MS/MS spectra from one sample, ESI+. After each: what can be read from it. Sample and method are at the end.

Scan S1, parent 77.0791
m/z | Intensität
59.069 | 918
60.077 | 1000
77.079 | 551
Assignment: Ion formula C3H10NO+; adduct and structure open. The selected precursor is its M+1 isotope peak. Elutes at 527 s.

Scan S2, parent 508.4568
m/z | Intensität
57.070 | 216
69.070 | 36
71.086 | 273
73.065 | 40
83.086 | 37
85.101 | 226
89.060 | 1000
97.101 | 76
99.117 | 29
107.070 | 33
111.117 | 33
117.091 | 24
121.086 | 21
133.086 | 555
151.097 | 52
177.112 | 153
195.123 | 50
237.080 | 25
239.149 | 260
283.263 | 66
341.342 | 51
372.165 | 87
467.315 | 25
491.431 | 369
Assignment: Tentatively 2-[2-[2-[2-(2-octadecoxyethoxy)ethoxy]ethoxy]ethoxy]ethanol, CCCCCCCCCCCCCCCCCCOCCOCCOCCOCCOCCO or a related isomer (C28H58O6, [M+NH4]+). Class: Organooxygen compounds. Elutes at 531 s.
Assigned peaks: 491.431 C28H59O6+ (NH3 lost) | 239.149 C10H23O6+ | 195.123 C8H19O5+ | 151.097 C6H15O4+ | 97.101 C7H13+ | 85.101 C6H13+ | 73.065 C4H9O+ | 71.086 C5H11+ | 57.070 C4H9+
Candidates for C28H58O6 [M+NH4]+, with the chance of each: 0.57 2-[2-[2-[2-(2-octadecoxyethoxy)ethoxy]ethoxy]ethoxy]ethanol, CCCCCCCCCCCCCCCCCCOCCOCCOCCOCCOCCO | 0.43 not listed

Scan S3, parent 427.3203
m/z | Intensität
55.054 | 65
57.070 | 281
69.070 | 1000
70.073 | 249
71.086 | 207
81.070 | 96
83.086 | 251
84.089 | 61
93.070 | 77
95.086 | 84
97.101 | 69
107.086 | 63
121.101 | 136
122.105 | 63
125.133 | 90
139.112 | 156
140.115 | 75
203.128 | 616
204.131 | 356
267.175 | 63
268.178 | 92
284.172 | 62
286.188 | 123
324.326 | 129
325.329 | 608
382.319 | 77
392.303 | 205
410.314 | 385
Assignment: Tentative composition C28H43O3+. Much of the strong signal is not assigned to this ion. Elutes at 532 s.

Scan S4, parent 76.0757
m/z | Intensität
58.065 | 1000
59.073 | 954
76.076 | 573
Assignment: Ion formula C3H10NO+; adduct and structure open. Class: Organonitrogen compounds. Possibly formed in the source. Elutes at 533 s.
Assigned peaks: 76.076 C3H10NO+ precursor | 58.065 C3H8N+ (H2O lost)

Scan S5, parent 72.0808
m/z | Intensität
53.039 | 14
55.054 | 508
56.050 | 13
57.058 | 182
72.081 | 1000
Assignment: C4H10N+; most likely C4H9N as [M+H]+. No structure assigned. Elutes at 533 s.
Assigned peaks: 72.081 C4H10N+ precursor | 55.054 C4H7+ (NH3 lost)
Candidates, with the chance of each: 0.41 Pyrrolidine, C1CCNC1 as [M+H]+ | 0.05 1-amino-2-methylpropan-2-ol, CC(C)(O)CN as [M+H-H2O]+ | 0.54 not listed

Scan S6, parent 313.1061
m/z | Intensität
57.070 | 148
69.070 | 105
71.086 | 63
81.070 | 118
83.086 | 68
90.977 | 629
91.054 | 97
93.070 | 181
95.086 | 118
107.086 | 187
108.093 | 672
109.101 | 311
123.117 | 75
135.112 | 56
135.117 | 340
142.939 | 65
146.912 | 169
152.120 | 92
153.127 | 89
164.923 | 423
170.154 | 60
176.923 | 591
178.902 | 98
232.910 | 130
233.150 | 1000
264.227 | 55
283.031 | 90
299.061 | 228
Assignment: Neutral losses: SO3 to 233.150. Fragments with one fitting formula: 153.127 C10H17O+, 135.117 C10H15+, 123.117 C9H15+, 109.101 C8H13+, 107.086 C8H11+, 95.086 C7H11+, 93.070 C7H9+, 91.054 C7H7+, 83.086 C6H11+, 81.070 C6H9+, 71.086 C5H11+, 69.070 C5H9+, 57.070 C4H9+. No formula scored well. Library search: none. Elutes at 533 s.

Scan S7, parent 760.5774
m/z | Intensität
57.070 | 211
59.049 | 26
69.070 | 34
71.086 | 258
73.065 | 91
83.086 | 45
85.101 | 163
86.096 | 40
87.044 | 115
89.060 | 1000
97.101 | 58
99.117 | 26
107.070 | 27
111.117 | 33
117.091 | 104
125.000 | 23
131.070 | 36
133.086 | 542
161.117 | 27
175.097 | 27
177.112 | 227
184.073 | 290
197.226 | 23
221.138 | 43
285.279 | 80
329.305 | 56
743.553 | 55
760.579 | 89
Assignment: Tentatively CCCCCCCCCCCCCCOCCOCCOCCOCCOCCOCCOCCOCCOCCOCCOCCOCCO or a related isomer (C38H78O13, [M+NH4]+). Elutes at 534 s.
Assigned peaks: 760.579 C38H82NO13+ precursor | 743.553 C38H79O13+ (NH3 lost) | 329.305 C20H41O3+ | 285.279 C18H37O2+ | 221.138 C10H21O5+ | 184.073 C9H12O4+• | 177.112 C8H17O4+ | 133.086 C6H13O3+ | 117.091 C6H13O2+ | 97.101 C7H13+ | 89.060 C4H9O2+ | 87.044 C4H7O2+ | 85.101 C6H13+ | 83.086 C6H11+ | 73.065 C4H9O+ | 71.086 C5H11+ | 57.070 C4H9+
Candidates for C38H78O13 [M+NH4]+, with the chance of each: 0.61 CCCCCCCCCCCCCCOCCOCCOCCOCCOCCOCCOCCOCCOCCOCCOCCOCCO | 0.39 not listed

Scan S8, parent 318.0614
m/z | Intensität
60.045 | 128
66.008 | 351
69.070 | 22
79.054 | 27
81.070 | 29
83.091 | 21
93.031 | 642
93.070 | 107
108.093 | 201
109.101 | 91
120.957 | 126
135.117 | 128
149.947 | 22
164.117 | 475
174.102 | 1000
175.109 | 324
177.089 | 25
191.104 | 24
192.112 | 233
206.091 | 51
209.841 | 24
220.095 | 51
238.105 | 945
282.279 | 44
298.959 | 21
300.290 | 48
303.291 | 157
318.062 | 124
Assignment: Neutral losses: SO3 to 238.105. Fragments with one fitting formula: 109.101 C8H13+, 93.070 C7H9+, 60.045 C2H6NO+. Tentative formulas, best first: C10H17NNaO7S+ (score 0.32, explains 72%). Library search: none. Elutes at 535 s.

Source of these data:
MS platform: Q Exactive HF
Method: reverse phase, positive mode, data dependent acquisition, Q Exactive HF
Run type: pooled QC
Data set: Komagataella phaffii metabolites RP MeOH
Tags: yeast, RP, metabolites
